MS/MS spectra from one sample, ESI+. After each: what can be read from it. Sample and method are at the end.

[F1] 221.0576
# below 10%
91.9379 119.0491 130.0653 [C9H8N+ (CH2ClN3 lost)] 133.0359 135.0395 136.9039 137.9221 139.0168 143.0576 144.9975 149.0149 159.0242 160.0837 160.1013 165.0076 168.0111 186.1270 201.1089
# 10-30%
158.0716 [C9H8N3+ (CH2ClN lost)] 159.0784 168.0555 169.0590 170.0686 184.0723
# 30-70%
107.0612 [C6H7N2+] 108.0675
# above 70% of base peak
185.0811 [C10H9N4+ (HCl lost)] 186.0882
ID: C10H10ClN4+; most likely C10H9ClN4 as [M+H]+. No structure assigned. This scan alone may not settle the call. Observed at 34 s.

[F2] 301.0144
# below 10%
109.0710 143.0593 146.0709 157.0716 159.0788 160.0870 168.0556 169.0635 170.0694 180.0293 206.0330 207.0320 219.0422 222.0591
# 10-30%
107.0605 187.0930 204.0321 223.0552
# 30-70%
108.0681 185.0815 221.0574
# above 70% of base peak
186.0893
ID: Mass differences fit SO3 to 221.0574. Formula candidates: C10H10ClN4O3S+ (79% of fragment height). Observed at 35 s.

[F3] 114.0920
# 10-30%
48.9945 97.0674
# 30-70%
96.0802 [C6H10N+ (H2O lost)]
# above 70% of base peak
114.0908 [precursor]
ID: C6H12NO+; most likely C6H11NO as [M+H]+. No structure assigned. This scan alone may not settle the call. Observed at 53 s.

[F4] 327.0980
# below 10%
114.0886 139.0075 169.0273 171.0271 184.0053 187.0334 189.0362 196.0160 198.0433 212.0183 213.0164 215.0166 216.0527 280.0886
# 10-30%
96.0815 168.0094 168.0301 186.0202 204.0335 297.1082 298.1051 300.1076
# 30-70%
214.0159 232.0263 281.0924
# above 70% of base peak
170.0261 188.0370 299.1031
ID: Mass differences fit CO to 299.1031, CH2O2 to 281.0924. Low-mass fragments fit 96.0815 C6H10N+. Observed at 54 s.

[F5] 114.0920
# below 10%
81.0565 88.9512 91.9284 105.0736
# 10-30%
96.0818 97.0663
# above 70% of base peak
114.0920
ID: Best ion formula, uncertain: C6H12NO+. Observed at 85 s.

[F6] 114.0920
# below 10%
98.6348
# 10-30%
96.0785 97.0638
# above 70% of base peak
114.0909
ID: Composition C6H12NO+; not identified further. This scan alone may not settle the call. Observed at 87 s.

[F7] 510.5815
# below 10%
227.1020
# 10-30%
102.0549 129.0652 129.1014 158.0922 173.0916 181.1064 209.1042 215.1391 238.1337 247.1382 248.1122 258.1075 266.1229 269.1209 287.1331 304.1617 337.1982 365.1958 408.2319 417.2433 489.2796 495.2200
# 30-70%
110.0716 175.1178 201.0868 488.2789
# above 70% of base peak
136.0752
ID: Low-mass fragments fit 102.0549 C4H8NO2+. Observed at 145 s.

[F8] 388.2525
# below 10%
89.0599 [C4H9O2+] 128.0804 129.1053 131.9377 133.9649 135.0889 141.0231 177.1370 185.1242 193.0228 198.1180 221.1369 231.0975 231.1277 260.8592 266.0347 270.0466 287.9601 372.2276
# 10-30%
131.0715 [C6H11O3+] 134.0858 212.1080 239.1438 283.1706 327.1975 371.2254 [C16H35O9+ (NH3 lost)]
# 30-70%
177.1114 [C8H17O4+]
# above 70% of base peak
133.0854 [C6H13O3+]
ID: [M+NH4]+ of C16H34O9, probably Octaethylene glycol, OCCOCCOCCOCCOCCOCCOCCOCCO. Observed at 145 s.
Candidates for C16H34O9 [M+NH4]+, with the chance of each: Octaethylene glycol, OCCOCCOCCOCCOCCOCCOCCOCCO, p=81%; something else, p=19%

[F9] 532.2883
# below 10%
104.0520 [C4H10NS+] 111.0613 114.0666 [C4H8N3O+] 114.0919 [C6H12NO+] 115.0858 [C5H11N2O+] 116.0686 141.1026 [C7H13N2O+] 146.0639 [C6H12NOS+] 157.1326 [C8H17N2O+] 174.0589 [C7H12NO2S+] 175.0607 184.1061 185.1295 [C9H17N2O2+] 217.1324 [C13H17N2O+] 230.1302 246.1528 [C12H24NO2S+] 265.0915 287.1965 288.1451 299.0648 338.1455 [C14H20N5O5+] 358.1768
# 10-30%
158.0912 229.1277 287.1425 342.2128 [C15H28N5O4+]
# 30-70%
175.1190 [C6H15N4O2+]
# above 70% of base peak
532.2888 [precursor]
ID: Best ion formula, uncertain: C22H42N7O6S+. Observed at 148 s.

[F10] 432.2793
# below 10%
89.0591 [C4H9O2+] 108.8976 128.1051 153.0628 175.1140 183.1149 211.1191 [C8H19O6+] 227.0572 227.1009 233.0568 239.1498 [C10H23O6+] 265.1660 283.1067 309.1851 311.1925 336.8820 347.0601 353.1336 356.1469 364.2501 378.8397
# 10-30%
134.0897 178.1181 187.1283 221.1338 [C17H17+] 415.2545 [C18H39O10+ (NH3 lost)]
# 30-70%
177.1112 [C8H17O4+]
# above 70% of base peak
133.0864 [C6H13O3+]
ID: Tentatively Nonaethylene glycol, OCCOCCOCCOCCOCCOCCOCCOCCOCCO (C18H38O10, [M+NH4]+). Class: Organooxygen compounds. This scan alone may not settle the call. Observed at 150 s.
Candidates for C18H38O10 [M+NH4]+, with the chance of each: Nonaethylene glycol, OCCOCCOCCOCCOCCOCCOCCOCCOCCO, p=63%; something else, p=37%

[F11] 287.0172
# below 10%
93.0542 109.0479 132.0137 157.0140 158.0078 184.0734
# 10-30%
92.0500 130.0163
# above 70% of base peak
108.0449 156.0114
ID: Tentatively Sulfachloropyridazine, Nc1ccc(S(=O)(=O)Nc2ccc(Cl)nn2)cc1 (C10H9ClN4O2S, [M+H]+). The selected precursor is its M+2 isotope peak. Observed at 161 s.

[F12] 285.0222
# below 10%
93.0532 109.0479 132.0145 157.0139 158.0073
# 10-30%
92.0502 [C6H6N+] 130.0174 [C4H5ClN3+]
# above 70% of base peak
108.0454 [C6H6NO+] 156.0120 [C6H6NO2S+]
ID: Tentatively Sulfachloropyridazine, Nc1ccc(S(=O)(=O)Nc2ccc(Cl)nn2)cc1 (C10H9ClN4O2S, [M+H]+). Class: Benzene and substituted derivatives. Observed at 162 s.
Candidates for C10H9ClN4O2S [M+H]+, with the chance of each: Sulfachloropyridazine, Nc1ccc(S(=O)(=O)Nc2ccc(Cl)nn2)cc1, p=52%; Sulfaclozine, Nc1ccc(S(=O)(=O)Nc2cncc(Cl)n2)cc1, p=6%; something else, p=42%

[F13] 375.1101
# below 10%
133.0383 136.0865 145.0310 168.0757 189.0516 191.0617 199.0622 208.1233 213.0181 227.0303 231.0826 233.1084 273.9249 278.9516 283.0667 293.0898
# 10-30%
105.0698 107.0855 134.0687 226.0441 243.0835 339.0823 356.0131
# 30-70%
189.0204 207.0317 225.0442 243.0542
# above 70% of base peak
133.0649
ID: Low-mass fragments fit 107.0855 C8H11+, 105.0698 C8H9+. Observed at 206 s.

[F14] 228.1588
# 10-30%
58.0641 [C3H8N+] 80.1037 97.0639 [C6H9O+] 98.0976 [C6H12N+] 99.0806 [C6H11O+] 108.0802 [C7H10N+] 109.0643 [C7H9O+] 111.1201 112.0566 118.9712 126.0882 127.0724 137.0585 137.0948 [C9H13O+ (C3H9NO2 lost)] 145.9333 148.9665 156.0909 173.0416 183.1507 189.0339 200.1637 [C11H22NO2+ (CO lost)] 213.1090
# 30-70%
141.0890 144.1014 [C7H14NO2+ (C5H8O lost)] 154.0870 [C8H12NO2+ (C4H10O lost)] 172.0974 [C8H14NO3+ (C4H8 lost)] 182.1526 [C11H20NO+ (CH2O2 lost)]
# above 70% of base peak
114.0906 [C6H12NO+]
ID: C12H22NO3+; most likely C12H21NO3 as [M+H]+. No structure assigned. Observed at 210 s.

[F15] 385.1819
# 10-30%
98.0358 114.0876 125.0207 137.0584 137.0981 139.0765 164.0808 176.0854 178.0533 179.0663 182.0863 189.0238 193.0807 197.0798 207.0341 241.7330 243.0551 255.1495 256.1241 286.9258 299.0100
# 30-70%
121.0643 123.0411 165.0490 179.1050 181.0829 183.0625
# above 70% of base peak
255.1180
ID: Best ion formula, uncertain: C19H29O8+. Some main peaks are unassigned, so the spectrum may be mixed. Observed at 211 s.

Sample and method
Organism or sample type: Homo sapiens
MS platform: maXis
Sample: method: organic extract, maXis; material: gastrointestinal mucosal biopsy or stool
Dataset: Human dataset
Accession: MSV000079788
